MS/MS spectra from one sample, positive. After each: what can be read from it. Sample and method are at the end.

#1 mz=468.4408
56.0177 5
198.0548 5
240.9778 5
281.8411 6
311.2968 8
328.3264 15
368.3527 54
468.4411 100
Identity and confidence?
Likely CCCCCCCCCCCCCCCCCC(=O)OCCN1C(C)(C)CC(O)CC1(C)C or a close isomer (C29H57NO3, [M+H]+). Likely class: Fatty Acyls. Estimated probability 0.72. RT 88 s.
Annotated peaks: 311.2968 C20H39O2+; 368.3527 C23H46NO2+; 468.4411 C29H58NO3+ precursor
Ranked candidates for C29H57NO3 [M+H]+: CCCCCCCCCCCCCCCCCC(=O)OCCN1C(C)(C)CC(O)CC1(C)C, p=72%; other, p=28%

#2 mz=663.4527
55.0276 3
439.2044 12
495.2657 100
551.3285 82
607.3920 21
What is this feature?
Likely Tris(2,4-di-tert-butylphenyl)phosphate, CC(C)(C)c1ccc(OP(=O)(Oc2ccc(C(C)(C)C)cc2C(C)(C)C)Oc2ccc(C(C)(C)C)cc2C(C)(C)C)c(C(C)(C)C)c1 (C42H63O4P, [M+H]+). Estimated probability 0.80. RT 83 s.
Annotated peaks: 439.2044 C26H32O4P+; 495.2657 C30H40O4P+; 551.3285 C34H48O4P+; 607.3920 C38H56O4P+ (loss of C4H8)
Ranked candidates for C42H63O4P [M+H]+: Tris(2,4-di-tert-butylphenyl)phosphate, CC(C)(C)c1ccc(OP(=O)(Oc2ccc(C(C)(C)C)cc2C(C)(C)C)Oc2ccc(C(C)(C)C)cc2C(C)(C)C)c(C(C)(C)C)c1, p=80%; tris(3,5-ditert-butylphenyl) phosphate, CC(C)(C)c1cc(OP(=O)(Oc2cc(C(C)(C)C)cc(C(C)(C)C)c2)Oc2cc(C(C)(C)C)cc(C(C)(C)C)c2)cc(C(C)(C)C)c1, p=4%; other, p=16%

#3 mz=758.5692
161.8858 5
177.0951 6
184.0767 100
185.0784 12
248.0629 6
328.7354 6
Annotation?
A weak lead: PC 34:2, C42H80NO8P, [M+H]+. Estimated probability 0.52. RT 243 s.
Annotated peaks: 184.0767 C12H10NO+

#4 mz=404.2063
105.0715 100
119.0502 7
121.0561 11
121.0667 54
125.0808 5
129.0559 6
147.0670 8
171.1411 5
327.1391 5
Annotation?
Likely formula C22H26O6 ([M+NH4]+, ion C22H30NO6+). Some main peaks are unassigned, so the spectrum may be mixed. RT 97 s.

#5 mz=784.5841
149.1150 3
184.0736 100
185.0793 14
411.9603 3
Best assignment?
Likely formula C44H82NO8P ([M+H]+, ion C44H83NO8P+). Estimated probability 0.92. RT 236 s.
Annotated peaks: 184.0736 C5H15NO4P+

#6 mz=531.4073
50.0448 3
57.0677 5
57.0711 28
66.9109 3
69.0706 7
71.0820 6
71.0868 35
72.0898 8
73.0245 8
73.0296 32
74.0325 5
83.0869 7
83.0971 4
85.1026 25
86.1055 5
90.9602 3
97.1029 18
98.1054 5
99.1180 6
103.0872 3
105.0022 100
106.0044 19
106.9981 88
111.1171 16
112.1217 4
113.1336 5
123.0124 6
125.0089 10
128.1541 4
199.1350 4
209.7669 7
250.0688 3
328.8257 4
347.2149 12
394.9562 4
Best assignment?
Ion formula probably C30H59O5S+. Estimated probability 0.75. RT 85 s.
Annotated peaks: 57.0711 C4H9+; 69.0706 C5H9+; 71.0868 C5H11+; 73.0296 C3H5O2+; 83.0869 C6H11+; 85.1026 C6H13+; 99.1180 C7H15+; 106.9981 C2H3O5+; 111.1171 C8H15+; 113.1336 C8H17+; 123.0124 C3H7O3S+

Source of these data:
Source: Komagataella phaffii
MS platform: Q Exactive HF
Preparation in this study: Yeast lipid extract; iHILIC-P column (2.1x150 mm, 5 um), ammonium acetate pH 7.5 ACN/water gradient; Q Exactive HF, positive mode DDA.
Material: yeast cells lipid extract
Method: HILIC iHILIC-P, positive mode, DDA, Q Exactive HF
Data set: Komagataella phaffii lipids iHILIC
MassIVE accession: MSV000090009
